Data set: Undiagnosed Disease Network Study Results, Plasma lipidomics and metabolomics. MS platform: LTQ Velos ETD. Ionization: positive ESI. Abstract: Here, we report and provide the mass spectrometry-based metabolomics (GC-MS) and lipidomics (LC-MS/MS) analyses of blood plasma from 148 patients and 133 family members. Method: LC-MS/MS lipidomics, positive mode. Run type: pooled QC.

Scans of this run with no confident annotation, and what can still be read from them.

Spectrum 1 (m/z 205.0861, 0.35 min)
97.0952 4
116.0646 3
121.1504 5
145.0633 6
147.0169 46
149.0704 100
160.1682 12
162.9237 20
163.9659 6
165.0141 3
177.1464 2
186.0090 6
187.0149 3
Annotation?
Reads as inorganic or metal-containing ion. This scan alone may not settle the call.

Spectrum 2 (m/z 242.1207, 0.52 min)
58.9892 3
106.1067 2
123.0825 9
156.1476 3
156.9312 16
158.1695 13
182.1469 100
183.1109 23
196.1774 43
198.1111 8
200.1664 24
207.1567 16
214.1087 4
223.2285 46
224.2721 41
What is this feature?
Best ion formula, uncertain: C12H20NO2S+. This scan alone may not settle the call. Much of the strong signal is not assigned to this ion.

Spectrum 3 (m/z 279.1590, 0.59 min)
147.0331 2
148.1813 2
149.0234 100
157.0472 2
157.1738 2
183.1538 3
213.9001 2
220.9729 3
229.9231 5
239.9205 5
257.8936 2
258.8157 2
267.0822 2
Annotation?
C16H23O4+; most likely C16H22O4 as [M+H]+. No structure assigned. Likely class: Benzene and substituted derivatives. This scan alone may not settle the call.
Structure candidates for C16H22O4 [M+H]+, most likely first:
Dibutyl phthalate, CCCCOC(=O)c1ccccc1C(=O)OCCCC (25%)
Diisobutyl phthalate, CC(C)COC(=O)c1ccccc1C(=O)OCC(C)C (7%)
Octyl hydrogen phthalate, CCCCCCCCOC(=O)c1ccccc1C(=O)O (5%)
other (63%)
Fragment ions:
149.0234: C8H5O3+

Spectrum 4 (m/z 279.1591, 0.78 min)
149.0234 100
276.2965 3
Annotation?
C16H23O4+; most likely C16H22O4 as [M+H]+. No structure assigned. Likely class: Benzene and substituted derivatives. This scan alone may not settle the call.
Structure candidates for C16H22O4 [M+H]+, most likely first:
Dibutyl phthalate, CCCCOC(=O)c1ccccc1C(=O)OCCCC (30%)
Diisobutyl phthalate, CC(C)COC(=O)c1ccccc1C(=O)OCC(C)C (7%)
MEHP, CCCCC(CC)COC(=O)c1ccccc1C(=O)O (4%)
Octyl hydrogen phthalate, CCCCCCCCOC(=O)c1ccccc1C(=O)O (4%)
other (55%)
Fragment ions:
149.0234: C8H5O3+

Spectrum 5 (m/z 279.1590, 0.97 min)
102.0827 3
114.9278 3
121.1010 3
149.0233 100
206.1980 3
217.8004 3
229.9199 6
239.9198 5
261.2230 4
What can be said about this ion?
C16H23O4+; most likely C16H22O4 as [M+H]+. No structure assigned. Likely class: Benzene and substituted derivatives.
Structure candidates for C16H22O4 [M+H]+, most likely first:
Dibutyl phthalate, CCCCOC(=O)c1ccccc1C(=O)OCCCC (30%)
Diisobutyl phthalate, CC(C)COC(=O)c1ccccc1C(=O)OCC(C)C (8%)
MEHP, CCCCC(CC)COC(=O)c1ccccc1C(=O)O (5%)
Octyl hydrogen phthalate, CCCCCCCCOC(=O)c1ccccc1C(=O)O (5%)
other (52%)
Fragment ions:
149.0233: C8H5O3+

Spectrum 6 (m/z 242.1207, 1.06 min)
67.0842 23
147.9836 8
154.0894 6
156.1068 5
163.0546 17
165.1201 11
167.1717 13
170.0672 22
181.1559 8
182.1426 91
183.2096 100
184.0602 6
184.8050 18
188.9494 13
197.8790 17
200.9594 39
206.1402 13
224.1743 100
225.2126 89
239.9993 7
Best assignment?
Best ion formula, uncertain: C12H20NO2S+. This scan alone may not settle the call. Much of the strong signal is not assigned to this ion.

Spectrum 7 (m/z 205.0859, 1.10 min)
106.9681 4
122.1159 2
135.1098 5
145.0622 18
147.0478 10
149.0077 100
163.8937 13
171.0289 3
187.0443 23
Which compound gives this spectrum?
Best ion formula, uncertain: C12H13O3+. This scan alone may not settle the call. Much of the strong signal is not assigned to this ion.

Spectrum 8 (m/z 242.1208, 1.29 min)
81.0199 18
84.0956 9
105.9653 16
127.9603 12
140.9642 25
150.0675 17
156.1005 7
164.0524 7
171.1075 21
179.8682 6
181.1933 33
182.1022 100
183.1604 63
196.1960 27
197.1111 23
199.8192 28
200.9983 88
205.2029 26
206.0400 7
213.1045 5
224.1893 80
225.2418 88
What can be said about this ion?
Best ion formula, uncertain: C12H20NO2S+. This scan alone may not settle the call. Much of the strong signal is not assigned to this ion.

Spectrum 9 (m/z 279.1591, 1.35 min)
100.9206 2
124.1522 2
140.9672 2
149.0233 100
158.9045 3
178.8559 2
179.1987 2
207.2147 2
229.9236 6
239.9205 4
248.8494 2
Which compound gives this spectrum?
C16H23O4+; most likely C16H22O4 as [M+H]+. No structure assigned. This scan alone may not settle the call.
Structure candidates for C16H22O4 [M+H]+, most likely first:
Dibutyl phthalate, CCCCOC(=O)c1ccccc1C(=O)OCCCC (30%)
Diisobutyl phthalate, CC(C)COC(=O)c1ccccc1C(=O)OCC(C)C (10%)
MEHP, CCCCC(CC)COC(=O)c1ccccc1C(=O)O (7%)
Octyl hydrogen phthalate, CCCCCCCCOC(=O)c1ccccc1C(=O)O (5%)
other (48%)
Fragment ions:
149.0233: C8H5O3+

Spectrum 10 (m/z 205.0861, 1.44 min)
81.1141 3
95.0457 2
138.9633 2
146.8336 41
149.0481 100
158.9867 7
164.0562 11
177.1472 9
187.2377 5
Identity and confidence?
Best ion formula, uncertain: C12H13O3+. This scan alone may not settle the call. Much of the strong signal is not assigned to this ion.

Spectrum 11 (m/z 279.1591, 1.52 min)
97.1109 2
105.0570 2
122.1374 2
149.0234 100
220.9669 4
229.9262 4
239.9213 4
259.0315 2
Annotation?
C16H23O4+; most likely C16H22O4 as [M+H]+. No structure assigned. Likely class: Benzene and substituted derivatives.
Structure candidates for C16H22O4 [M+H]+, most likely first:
Dibutyl phthalate, CCCCOC(=O)c1ccccc1C(=O)OCCCC (30%)
Diisobutyl phthalate, CC(C)COC(=O)c1ccccc1C(=O)OCC(C)C (8%)
MEHP, CCCCC(CC)COC(=O)c1ccccc1C(=O)O (5%)
Octyl hydrogen phthalate, CCCCCCCCOC(=O)c1ccccc1C(=O)O (5%)
other (52%)
Fragment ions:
149.0234: C8H5O3+

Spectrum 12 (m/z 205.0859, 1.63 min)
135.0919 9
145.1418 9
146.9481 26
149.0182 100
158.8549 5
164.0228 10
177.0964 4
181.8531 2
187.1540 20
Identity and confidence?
Reads as inorganic or metal-containing ion. This scan alone may not settle the call.

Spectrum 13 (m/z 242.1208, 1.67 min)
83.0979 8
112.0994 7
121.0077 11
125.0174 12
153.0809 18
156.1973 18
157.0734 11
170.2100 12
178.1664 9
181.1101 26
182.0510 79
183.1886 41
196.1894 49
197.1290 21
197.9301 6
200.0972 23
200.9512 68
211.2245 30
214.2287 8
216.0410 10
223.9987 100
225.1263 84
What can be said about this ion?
Best ion formula, uncertain: C12H20NO2S+. This scan alone may not settle the call. Much of the strong signal is not assigned to this ion.

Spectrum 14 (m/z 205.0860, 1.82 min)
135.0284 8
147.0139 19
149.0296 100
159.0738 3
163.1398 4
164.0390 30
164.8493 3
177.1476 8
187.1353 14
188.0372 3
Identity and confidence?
Best ion formula, uncertain: C12H13O3+. This scan alone may not settle the call. Much of the strong signal is not assigned to this ion.

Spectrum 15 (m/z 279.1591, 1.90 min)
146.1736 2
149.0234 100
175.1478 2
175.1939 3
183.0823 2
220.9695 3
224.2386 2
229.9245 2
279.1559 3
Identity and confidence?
C16H23O4+; most likely C16H22O4 as [M+H]+. No structure assigned. Likely class: Benzene and substituted derivatives.
Structure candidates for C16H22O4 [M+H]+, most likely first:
Dibutyl phthalate, CCCCOC(=O)c1ccccc1C(=O)OCCCC (30%)
Diisobutyl phthalate, CC(C)COC(=O)c1ccccc1C(=O)OCC(C)C (8%)
MEHP, CCCCC(CC)COC(=O)c1ccccc1C(=O)O (5%)
Octyl hydrogen phthalate, CCCCCCCCOC(=O)c1ccccc1C(=O)O (5%)
other (52%)
Fragment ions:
149.0234: C8H5O3+
279.1559: precursor

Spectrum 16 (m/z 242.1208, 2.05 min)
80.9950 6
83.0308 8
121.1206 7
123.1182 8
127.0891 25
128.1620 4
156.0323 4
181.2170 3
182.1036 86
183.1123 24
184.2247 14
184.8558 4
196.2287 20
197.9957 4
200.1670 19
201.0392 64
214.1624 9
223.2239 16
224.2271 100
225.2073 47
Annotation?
Best ion formula, uncertain: C12H20NO2S+. This scan alone may not settle the call. Much of the strong signal is not assigned to this ion.

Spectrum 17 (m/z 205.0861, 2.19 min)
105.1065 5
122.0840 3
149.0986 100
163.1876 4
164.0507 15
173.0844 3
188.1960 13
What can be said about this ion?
Best ion formula, uncertain: C12H13O3+. This scan alone may not settle the call. Much of the strong signal is not assigned to this ion.

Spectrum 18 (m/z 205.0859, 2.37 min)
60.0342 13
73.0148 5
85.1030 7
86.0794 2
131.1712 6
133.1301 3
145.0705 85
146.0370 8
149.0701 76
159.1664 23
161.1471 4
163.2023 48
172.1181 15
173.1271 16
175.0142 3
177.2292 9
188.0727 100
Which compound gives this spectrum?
Best ion formula, uncertain: C12H13O3+. This scan alone may not settle the call. Much of the strong signal is not assigned to this ion.

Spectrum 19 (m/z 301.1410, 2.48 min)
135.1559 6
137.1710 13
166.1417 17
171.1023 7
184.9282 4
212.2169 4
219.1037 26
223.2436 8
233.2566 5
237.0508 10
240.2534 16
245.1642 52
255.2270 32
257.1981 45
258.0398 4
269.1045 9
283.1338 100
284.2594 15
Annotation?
The ion is C16H22NaO4+. This ion alone may not settle the call.

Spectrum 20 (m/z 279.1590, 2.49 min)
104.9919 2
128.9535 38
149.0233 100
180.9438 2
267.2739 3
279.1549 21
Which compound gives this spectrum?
C16H23O4+; most likely C16H22O4 as [M+H]+. No structure assigned. Likely class: Benzene and substituted derivatives.
Structure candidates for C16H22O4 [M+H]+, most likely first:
Dibutyl phthalate, CCCCOC(=O)c1ccccc1C(=O)OCCCC (30%)
Diisobutyl phthalate, CC(C)COC(=O)c1ccccc1C(=O)OCC(C)C (11%)
MEHP, CCCCC(CC)COC(=O)c1ccccc1C(=O)O (7%)
Octyl hydrogen phthalate, CCCCCCCCOC(=O)c1ccccc1C(=O)O (5%)
other (47%)
Fragment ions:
149.0233: C8H5O3+

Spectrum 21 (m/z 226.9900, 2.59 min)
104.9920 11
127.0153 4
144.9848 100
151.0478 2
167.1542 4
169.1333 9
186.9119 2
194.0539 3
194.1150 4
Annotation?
Reads as inorganic or metal-containing ion.

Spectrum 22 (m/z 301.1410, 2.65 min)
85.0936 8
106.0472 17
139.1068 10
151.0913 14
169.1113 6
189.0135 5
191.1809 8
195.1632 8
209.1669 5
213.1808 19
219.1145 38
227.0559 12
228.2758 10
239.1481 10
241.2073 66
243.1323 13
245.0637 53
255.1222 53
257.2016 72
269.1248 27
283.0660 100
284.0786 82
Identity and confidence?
Best ion formula, uncertain: C16H22NaO4+. This ion alone may not settle the call.
